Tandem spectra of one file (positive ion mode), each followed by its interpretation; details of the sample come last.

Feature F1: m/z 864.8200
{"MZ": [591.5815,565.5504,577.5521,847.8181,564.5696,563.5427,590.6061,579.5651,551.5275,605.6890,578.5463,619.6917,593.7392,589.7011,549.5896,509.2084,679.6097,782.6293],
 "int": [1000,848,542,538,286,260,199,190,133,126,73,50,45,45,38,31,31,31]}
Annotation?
Best ion formula, uncertain: C55H108NO5+. What was isolated is the M+2 isotope of that ion. RT = 4253 s

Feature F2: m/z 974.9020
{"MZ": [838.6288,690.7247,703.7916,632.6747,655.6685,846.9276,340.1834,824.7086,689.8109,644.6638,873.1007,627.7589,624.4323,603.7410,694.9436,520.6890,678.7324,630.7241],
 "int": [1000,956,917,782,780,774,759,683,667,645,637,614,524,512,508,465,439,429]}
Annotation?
Best ion formula, uncertain: C62H120NO6+. RT = 4216 s

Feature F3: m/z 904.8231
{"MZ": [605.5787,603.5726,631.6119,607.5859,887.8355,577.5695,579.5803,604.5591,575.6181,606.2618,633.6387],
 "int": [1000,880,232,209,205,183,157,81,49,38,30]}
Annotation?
The ion is C57H110NO6+. A better scan would help confirm this. RT = 4260 s

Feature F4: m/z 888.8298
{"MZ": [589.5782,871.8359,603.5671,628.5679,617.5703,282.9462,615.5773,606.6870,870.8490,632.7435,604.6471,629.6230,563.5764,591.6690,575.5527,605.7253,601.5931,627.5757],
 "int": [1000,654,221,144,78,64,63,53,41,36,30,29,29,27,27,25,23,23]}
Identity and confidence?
Best ion formula, uncertain: C57H110NO5+. A better scan would help confirm this. RT = 4252 s

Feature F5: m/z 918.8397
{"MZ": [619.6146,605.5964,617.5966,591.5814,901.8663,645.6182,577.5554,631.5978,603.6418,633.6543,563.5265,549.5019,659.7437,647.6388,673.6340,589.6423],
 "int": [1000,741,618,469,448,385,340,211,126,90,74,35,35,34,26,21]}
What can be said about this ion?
Best ion formula, uncertain: C58H112NO6+. A better scan would help confirm this. RT = 4245 s

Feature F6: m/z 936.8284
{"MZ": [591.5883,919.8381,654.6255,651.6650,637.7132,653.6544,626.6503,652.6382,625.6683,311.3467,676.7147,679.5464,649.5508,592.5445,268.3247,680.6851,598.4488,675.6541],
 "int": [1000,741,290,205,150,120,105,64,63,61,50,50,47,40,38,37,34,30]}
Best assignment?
Best ion formula, uncertain: C61H110NO5+. A better scan would help confirm this. RT = 4218 s.
Peaks: 654.6255 C45H82O2+•; 653.6544 C46H85O+; 649.5508 C44H73O3+

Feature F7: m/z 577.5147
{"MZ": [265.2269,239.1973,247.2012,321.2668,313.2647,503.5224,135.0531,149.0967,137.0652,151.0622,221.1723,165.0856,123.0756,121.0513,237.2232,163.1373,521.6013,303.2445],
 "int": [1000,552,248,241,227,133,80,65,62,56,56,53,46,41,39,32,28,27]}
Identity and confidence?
Best ion formula, uncertain: C37H69O4+. RT = 4235 s

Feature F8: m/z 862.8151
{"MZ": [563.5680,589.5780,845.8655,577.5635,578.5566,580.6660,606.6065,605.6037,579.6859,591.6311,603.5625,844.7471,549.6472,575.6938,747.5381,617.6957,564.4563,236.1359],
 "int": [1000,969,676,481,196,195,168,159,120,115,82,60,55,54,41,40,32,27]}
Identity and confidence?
Best ion formula, uncertain: C55H108NO5+. A better scan would help confirm this. RT = 4247 s

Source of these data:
Sample origin: Homo sapiens
Instrument: LTQ Orbitrap Velos
Preparation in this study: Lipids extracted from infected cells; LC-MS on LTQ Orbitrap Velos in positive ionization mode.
Time: 48 h post-infection
Strain: 2B4
Treatment: icSARS-CoV delta ORF6 mutant infection
Dose: MOI 5
Material: cells
Method: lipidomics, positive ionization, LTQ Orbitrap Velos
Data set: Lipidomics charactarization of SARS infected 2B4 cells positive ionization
Keywords: proteomics
MassIVE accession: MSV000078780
